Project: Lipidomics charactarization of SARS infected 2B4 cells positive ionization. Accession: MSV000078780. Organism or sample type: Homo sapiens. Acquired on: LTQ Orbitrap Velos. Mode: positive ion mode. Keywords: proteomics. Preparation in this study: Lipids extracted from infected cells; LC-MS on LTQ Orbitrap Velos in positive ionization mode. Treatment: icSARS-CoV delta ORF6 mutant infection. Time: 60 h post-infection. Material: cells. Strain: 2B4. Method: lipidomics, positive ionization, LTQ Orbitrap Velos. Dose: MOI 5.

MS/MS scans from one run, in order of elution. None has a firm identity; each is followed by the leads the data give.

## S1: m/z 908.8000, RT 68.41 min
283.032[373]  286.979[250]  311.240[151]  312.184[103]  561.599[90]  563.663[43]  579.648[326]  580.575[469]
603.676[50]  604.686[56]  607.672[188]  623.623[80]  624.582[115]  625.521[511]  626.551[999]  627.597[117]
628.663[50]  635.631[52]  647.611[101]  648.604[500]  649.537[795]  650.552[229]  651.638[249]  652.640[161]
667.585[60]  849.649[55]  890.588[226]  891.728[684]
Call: Best ion formula, uncertain: C59H106NO5+. A better scan would help confirm this. Estimated probability 0.67.
Annotated peaks: m/z 561.599 C39H77O+; m/z 607.672 C42H87O+; m/z 624.582 C43H76O2+•; m/z 625.521 C41H69O4+; m/z 626.551 C41H72NO3+; m/z 627.597 C42H77NO2+•; m/z 635.631 C42H83O3+; m/z 647.611 C46H79O+; m/z 650.552 C43H72NO3+; m/z 652.640 C45H82NO+

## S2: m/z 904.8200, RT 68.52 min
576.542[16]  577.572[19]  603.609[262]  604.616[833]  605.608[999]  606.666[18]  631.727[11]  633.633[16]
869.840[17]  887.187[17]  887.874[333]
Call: Best ion formula, uncertain: C57H108NO6+. The selected precursor is its M+2 isotope peak. Estimated probability 0.77.

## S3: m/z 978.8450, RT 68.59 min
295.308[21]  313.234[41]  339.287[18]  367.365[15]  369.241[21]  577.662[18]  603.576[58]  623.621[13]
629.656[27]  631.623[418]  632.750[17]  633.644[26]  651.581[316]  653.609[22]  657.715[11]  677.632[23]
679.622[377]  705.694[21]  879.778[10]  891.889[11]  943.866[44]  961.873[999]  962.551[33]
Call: Best ion formula, uncertain: C63H112NO6+. A better scan would help confirm this. Estimated probability 0.73.
Annotated peaks: m/z 679.622 C43H83O5+

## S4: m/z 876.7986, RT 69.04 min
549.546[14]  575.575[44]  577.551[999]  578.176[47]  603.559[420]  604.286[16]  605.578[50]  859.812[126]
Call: Best ion formula, uncertain: C55H106NO6+.

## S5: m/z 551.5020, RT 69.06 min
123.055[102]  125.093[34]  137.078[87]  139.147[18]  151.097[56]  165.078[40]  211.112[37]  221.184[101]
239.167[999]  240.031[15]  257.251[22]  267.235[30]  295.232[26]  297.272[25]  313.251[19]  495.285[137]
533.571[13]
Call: The ion is C35H67O4+. A better scan would help confirm this.

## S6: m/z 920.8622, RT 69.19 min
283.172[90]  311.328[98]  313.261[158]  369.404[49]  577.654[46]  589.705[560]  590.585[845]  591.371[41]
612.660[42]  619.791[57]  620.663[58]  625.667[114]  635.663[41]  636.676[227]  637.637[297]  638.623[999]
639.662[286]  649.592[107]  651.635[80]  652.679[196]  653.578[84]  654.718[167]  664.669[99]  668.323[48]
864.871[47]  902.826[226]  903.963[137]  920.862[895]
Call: Best ion formula, uncertain: C58H114NO6+. Estimated probability 0.82.
Annotated peaks: m/z 590.585 C39H76NO2+; m/z 625.667 C45H85+; m/z 639.662 C42H87O3+; m/z 864.871 C56H114NO4+; m/z 902.826 C58H110O6+•; m/z 920.862 precursor

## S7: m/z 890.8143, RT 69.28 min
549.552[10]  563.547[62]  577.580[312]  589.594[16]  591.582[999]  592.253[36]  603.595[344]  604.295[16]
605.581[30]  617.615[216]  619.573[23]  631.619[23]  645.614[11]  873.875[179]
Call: Best ion formula, uncertain: C56H108NO6+. A better scan would help confirm this.

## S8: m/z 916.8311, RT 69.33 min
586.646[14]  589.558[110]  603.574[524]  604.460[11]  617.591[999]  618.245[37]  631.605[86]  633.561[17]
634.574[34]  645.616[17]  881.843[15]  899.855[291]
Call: Best ion formula, uncertain: C58H110NO6+.

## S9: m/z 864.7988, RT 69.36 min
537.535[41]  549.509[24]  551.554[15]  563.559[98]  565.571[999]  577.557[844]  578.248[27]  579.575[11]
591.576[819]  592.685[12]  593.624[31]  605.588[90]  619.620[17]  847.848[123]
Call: Best ion formula, uncertain: C54H106NO6+.

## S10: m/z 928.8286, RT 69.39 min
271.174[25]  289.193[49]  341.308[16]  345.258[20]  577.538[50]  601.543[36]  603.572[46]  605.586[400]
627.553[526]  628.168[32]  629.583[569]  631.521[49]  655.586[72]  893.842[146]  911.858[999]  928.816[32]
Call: The ion is C59H110NO6+. A better scan would help confirm this. Estimated probability 0.97.
Annotated peaks: m/z 603.572 C40H75O3+; m/z 605.586 C40H77O3+; m/z 627.553 C38H75O6+; m/z 629.583 C42H77O3+; m/z 655.586 C40H79O6+

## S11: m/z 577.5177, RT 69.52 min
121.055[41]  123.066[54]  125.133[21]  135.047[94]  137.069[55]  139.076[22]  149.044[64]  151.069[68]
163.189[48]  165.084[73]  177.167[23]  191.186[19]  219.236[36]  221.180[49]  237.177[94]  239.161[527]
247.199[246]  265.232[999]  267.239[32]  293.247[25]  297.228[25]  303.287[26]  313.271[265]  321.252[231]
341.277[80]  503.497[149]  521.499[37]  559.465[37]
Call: The ion is C37H69O4+. A better scan would help confirm this. Some main peaks are unassigned, so the spectrum may be mixed.

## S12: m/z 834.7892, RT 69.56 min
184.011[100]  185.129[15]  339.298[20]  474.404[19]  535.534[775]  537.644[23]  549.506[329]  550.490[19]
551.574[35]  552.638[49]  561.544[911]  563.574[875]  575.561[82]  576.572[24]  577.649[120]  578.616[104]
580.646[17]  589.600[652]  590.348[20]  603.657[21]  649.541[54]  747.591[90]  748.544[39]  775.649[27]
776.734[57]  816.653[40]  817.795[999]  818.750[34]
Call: Best ion formula, uncertain: C53H104NO5+. A better scan would help confirm this. Estimated probability 0.74.
Annotated peaks: m/z 563.574 C38H75O2+

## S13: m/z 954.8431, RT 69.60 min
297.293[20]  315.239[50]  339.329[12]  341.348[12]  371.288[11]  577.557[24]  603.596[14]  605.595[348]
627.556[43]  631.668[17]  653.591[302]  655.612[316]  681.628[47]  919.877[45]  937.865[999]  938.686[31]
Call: Best ion formula, uncertain: C61H112NO6+. A better scan would help confirm this. Some main peaks are unassigned, so the spectrum may be mixed.

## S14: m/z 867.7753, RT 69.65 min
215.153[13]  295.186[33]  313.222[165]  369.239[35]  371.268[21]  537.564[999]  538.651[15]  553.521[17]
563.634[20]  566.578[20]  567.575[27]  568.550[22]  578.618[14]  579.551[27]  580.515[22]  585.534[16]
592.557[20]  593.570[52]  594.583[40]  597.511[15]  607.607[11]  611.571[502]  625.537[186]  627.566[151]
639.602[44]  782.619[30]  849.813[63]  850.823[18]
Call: Best ion formula, uncertain: C57H103O5+. A better scan would help confirm this.

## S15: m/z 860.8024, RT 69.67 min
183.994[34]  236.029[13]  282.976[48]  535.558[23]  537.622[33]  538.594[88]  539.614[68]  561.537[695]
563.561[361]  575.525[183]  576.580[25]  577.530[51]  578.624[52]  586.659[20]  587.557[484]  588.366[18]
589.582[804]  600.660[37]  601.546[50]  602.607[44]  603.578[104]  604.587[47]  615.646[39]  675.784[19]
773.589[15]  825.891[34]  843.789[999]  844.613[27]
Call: Best ion formula, uncertain: C55H106NO5+. A better scan would help confirm this. Estimated probability 0.68.
Annotated peaks: m/z 538.594 C36H76NO+; m/z 575.525 C37H69NO3+•; m/z 578.624 C39H80NO+; m/z 587.557 C36H75O5+

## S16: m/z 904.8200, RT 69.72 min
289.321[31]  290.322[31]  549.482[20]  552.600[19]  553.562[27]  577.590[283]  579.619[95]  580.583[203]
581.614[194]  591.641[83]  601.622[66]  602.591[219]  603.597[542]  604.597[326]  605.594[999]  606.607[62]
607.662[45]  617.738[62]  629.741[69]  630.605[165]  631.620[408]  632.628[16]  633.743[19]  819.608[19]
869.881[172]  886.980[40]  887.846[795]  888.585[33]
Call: Best ion formula, uncertain: C57H108NO6+. The selected precursor is its M+2 isotope peak.

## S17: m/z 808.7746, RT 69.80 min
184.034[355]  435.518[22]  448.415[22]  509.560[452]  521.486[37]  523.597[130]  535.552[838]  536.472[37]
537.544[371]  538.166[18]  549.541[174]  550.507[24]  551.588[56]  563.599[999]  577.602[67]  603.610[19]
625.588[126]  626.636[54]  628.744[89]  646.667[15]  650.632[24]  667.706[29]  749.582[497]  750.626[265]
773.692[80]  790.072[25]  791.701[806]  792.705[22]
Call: Best ion formula, uncertain: C51H102NO5+. A better scan would help confirm this.

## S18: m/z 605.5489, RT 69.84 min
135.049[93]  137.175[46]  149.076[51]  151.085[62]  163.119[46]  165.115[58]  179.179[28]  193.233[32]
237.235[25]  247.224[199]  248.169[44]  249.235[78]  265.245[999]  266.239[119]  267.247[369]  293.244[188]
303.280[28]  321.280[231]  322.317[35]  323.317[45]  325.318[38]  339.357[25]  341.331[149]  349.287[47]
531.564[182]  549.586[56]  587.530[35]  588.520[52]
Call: The ion is C39H73O4+. A better scan would help confirm this.

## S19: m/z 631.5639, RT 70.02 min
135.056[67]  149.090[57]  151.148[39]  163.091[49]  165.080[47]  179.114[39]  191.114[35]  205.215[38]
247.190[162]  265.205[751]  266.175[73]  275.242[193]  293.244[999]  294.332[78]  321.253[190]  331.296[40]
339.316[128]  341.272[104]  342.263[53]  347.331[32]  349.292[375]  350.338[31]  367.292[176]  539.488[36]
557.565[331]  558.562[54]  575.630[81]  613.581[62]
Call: Best ion formula, uncertain: C41H75O4+. Some main peaks are unassigned, so the spectrum may be mixed.
